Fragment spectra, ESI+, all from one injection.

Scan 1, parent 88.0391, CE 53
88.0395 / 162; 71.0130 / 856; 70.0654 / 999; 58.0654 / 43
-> Ion formula C3H6NO2+; adduct and structure open. The spectrum may be mixed. It comes off at 18.2 min.

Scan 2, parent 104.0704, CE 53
104.0710 / 42 C4H10NO2+ precursor; 60.0812 / 999 C3H10N+; 59.0733 / 65; 58.0656 / 600 C3H8N+
-> Ion C4H10NO2+, likely [M+H]+ of C4H9NO2; structure open. Confidence 0.74. The spectrum may be mixed. It comes off at 18.2 min.

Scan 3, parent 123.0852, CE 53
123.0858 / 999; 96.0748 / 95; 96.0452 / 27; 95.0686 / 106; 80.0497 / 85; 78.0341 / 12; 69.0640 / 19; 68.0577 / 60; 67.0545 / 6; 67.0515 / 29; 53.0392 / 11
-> Neutral losses: HCN to 96.0748. It comes off at 18.2 min.

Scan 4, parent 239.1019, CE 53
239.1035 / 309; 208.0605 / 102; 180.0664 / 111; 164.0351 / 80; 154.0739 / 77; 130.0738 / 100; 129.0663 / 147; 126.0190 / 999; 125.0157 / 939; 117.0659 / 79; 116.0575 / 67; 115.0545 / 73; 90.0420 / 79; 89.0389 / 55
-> Ion formula C13H17ClNO+; adduct and structure open. The selected precursor is its M+1 isotope peak. It comes off at 18.2 min.

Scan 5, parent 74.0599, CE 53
74.0602 / 725 C3H8NO+ precursor; 60.3284 / 81; 57.0704 / 921; 57.0340 / 502 C3H5O+; 56.0500 / 999 C3H6N+
-> Ion C3H8NO+, likely [M+H]+ of C3H7NO; structure open. Confidence 0.89. The spectrum may be mixed. It comes off at 18.2 min.
Ranked candidates for C3H7NO [M+H]+: Aminoacetone, CC(=O)CN 51%; other 49%

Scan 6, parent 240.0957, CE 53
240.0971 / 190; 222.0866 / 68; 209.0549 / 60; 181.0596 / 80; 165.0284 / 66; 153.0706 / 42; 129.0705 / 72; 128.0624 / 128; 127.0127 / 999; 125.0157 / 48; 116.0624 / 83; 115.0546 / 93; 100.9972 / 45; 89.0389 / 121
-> Ion formula C13H17ClNO+; adduct and structure open. The selected precursor is its M+2 isotope peak. It comes off at 18.3 min.

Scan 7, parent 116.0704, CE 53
116.0710 / 147 C5H10NO2+ precursor; 88.0395 / 41 C3H6NO2+; 71.0130 / 65 C3H3O2+; 70.0654 / 999 C4H8N+
-> Tentatively Proline, O=C(O)C1CCCN1 (C5H9NO2, [M+H]+). Confidence 0.59. It comes off at 18.3 min.
Ranked candidates for C5H9NO2 [M+H]+: Proline, O=C(O)C1CCCN1 59%; other 41%

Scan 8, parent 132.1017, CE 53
132.1019 / 95 C6H14NO2+ precursor; 86.0966 / 999 C5H12N+; 86.0602 / 143 C4H8NO+; 69.0701 / 151 C5H9+; 68.0493 / 70 C4H6N+
-> Ion C6H14NO2+, likely [M+H]+ of C6H13NO2; structure open. Class: Carboxylic acids and derivatives. Confidence 0.78. It comes off at 18.3 min.
Ranked candidates for C6H13NO2 [M+H]+: Leucine, CC(C)CC(N)C(=O)O 10%; other 90%

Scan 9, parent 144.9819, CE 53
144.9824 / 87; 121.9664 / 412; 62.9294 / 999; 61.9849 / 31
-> Likely inorganic or metal-containing ion. Confidence 0.65. It comes off at 18.3 min.

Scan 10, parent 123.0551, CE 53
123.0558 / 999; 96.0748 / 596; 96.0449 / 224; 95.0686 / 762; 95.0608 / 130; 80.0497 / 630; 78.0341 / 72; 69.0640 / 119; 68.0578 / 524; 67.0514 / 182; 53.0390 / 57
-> Ion formula C6H7N2O+; adduct and structure open. The spectrum may be mixed. It comes off at 18.3 min.

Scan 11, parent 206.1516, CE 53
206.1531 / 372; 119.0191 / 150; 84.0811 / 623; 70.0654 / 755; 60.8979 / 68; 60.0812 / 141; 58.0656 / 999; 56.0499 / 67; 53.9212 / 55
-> Unassigned. It comes off at 18.3 min.

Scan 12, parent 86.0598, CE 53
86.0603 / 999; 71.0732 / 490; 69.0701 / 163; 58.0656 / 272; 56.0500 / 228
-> Ion C4H8NO+, likely [M+H]+ of C4H7NO; structure open. The spectrum may be mixed. It comes off at 18.3 min.

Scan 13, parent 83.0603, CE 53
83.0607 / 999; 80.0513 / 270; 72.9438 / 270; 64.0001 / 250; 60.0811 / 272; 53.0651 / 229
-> Tentative composition C4H7N2+. Some main peaks are unassigned, so the spectrum may be mixed. It comes off at 18.3 min.

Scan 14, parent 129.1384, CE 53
129.1389 / 398 C7H17N2+ precursor; 112.1125 / 605 C7H14N+; 107.0910 / 160; 88.0760 / 715; 84.0810 / 999 C5H10N+; 83.0605 / 378; 70.0655 / 234 C4H8N+; 62.9423 / 130; 58.0655 / 229 C3H8N+
-> Ion C7H17N2+, likely [M+H]+ of C7H16N2; structure open. Confidence 0.77. It comes off at 18.3 min.

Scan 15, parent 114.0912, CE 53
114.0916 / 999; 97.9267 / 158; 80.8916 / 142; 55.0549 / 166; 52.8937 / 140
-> Ion formula C6H12NO+; adduct and structure open. The spectrum may be mixed. It comes off at 18.3 min.

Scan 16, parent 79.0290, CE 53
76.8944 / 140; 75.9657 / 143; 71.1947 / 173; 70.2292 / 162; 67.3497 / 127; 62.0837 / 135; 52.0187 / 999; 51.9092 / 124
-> Tentative composition C4H3N2+. It comes off at 18.4 min.

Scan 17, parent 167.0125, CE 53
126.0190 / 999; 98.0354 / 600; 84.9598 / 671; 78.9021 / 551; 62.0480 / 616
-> Likely inorganic or metal-containing ion. A better scan would help confirm this. Confidence 0.78. It comes off at 18.4 min.

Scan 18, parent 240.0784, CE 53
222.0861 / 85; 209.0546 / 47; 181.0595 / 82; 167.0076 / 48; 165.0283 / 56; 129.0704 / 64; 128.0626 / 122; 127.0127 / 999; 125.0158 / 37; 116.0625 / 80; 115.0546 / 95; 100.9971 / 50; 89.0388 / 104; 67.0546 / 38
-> Unknown. The spectrum may be mixed. It comes off at 18.4 min.

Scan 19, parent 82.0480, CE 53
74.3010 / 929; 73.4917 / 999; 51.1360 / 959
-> Tentative composition C4H5N2+. The selected precursor is its M+1 isotope peak. It comes off at 18.4 min.

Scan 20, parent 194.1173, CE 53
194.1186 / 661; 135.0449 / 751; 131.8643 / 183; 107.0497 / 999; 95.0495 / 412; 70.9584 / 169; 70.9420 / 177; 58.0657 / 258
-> Neutral losses: C3H9N to 135.0449. It comes off at 18.4 min.

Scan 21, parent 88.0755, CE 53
88.0760 / 999 C4H10NO+ precursor; 82.8676 / 15; 71.0131 / 265; 70.0654 / 382 C4H8N+; 57.0879 / 12
-> Ion C4H10NO+, likely [M+H]+ of C4H9NO; structure open. Confidence 0.83. It comes off at 18.4 min.
Ranked candidates for C4H9NO [M+H]+: 2-(1-Aziridinyl)ethanol, OCCN1CC1 26%; 3-aminobut-3-en-2-ol, C=C(N)C(C)O 4%; 2-aminobut-3-en-2-ol, C=CC(C)(N)O 4%; other 66%

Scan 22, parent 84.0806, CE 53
84.0811 / 999 C5H10N+ precursor; 79.0285 / 70; 56.0499 / 564 C3H6N+
-> Ion formula C5H10N+; adduct and structure open. A better scan would help confirm this. Confidence 0.98. The spectrum may be mixed. It comes off at 18.4 min.
Ranked candidates for C5H9N [M+H]+: Pentanenitrile, CCCCC#N 13%; 2-Methylbutyronitrile, CCC(C)C#N 6%; other 81%

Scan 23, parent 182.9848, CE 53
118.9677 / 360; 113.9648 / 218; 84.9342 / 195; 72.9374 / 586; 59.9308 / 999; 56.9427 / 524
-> Likely inorganic or metal-containing ion. Confidence 0.80. It comes off at 18.4 min.

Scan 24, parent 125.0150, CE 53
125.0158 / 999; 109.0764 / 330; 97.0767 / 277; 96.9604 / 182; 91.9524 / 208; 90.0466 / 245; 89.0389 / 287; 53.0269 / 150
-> Tentative composition C7H6Cl+. A better scan would help confirm this. It comes off at 18.5 min.

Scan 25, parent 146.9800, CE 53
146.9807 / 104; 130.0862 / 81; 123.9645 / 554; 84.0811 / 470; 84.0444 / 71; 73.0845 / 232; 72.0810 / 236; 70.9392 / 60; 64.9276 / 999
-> Likely inorganic or metal-containing ion. Confidence 0.80. It comes off at 18.5 min.

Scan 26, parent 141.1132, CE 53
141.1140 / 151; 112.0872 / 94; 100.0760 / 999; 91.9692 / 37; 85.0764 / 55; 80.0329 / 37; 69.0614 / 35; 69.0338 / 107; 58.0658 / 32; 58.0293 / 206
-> Ion formula C6H13N4+; adduct and structure open. Some main peaks are unassigned, so the spectrum may be mixed. It comes off at 18.5 min.

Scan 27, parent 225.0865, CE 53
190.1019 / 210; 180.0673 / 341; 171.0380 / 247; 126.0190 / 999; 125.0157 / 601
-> Tentative composition C10H13N2O4+. A better scan would help confirm this. It comes off at 18.5 min.

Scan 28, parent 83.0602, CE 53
72.6945 / 128; 67.1947 / 116; 61.8538 / 128; 60.3343 / 125; 57.7183 / 117; 57.3893 / 107; 57.3362 / 106; 56.0500 / 999 C3H6N+
-> Ion C4H7N2+, likely [M+H]+ of C4H6N2; structure open. A better scan would help confirm this. Confidence 0.71. It comes off at 18.5 min.
Ranked candidates for C4H6N2 [M+H]+: Fomepizole, Cc1cn[nH]c1 29%; 1-Methylimidazole, Cn1ccnc1 8%; 2-Methylimidazole, Cc1ncc[nH]1 6%; other 57%

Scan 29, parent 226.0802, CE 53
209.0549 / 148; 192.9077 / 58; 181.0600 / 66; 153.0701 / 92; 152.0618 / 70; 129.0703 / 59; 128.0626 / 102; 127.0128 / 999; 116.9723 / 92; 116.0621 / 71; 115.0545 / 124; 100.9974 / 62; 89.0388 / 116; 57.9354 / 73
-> Ion formula C12H15ClNO+; adduct and structure open. The selected precursor is its M+2 isotope peak. It comes off at 18.5 min.

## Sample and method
Sample origin: Rattus norvegicus
Acquired on: Thermo Q Exactive Orbitrap
Study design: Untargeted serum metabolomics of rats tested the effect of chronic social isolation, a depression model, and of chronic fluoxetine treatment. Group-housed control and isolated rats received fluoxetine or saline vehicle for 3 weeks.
Treatment: vehicle (saline)
Time: 3 weeks treatment
Material: serum
Health: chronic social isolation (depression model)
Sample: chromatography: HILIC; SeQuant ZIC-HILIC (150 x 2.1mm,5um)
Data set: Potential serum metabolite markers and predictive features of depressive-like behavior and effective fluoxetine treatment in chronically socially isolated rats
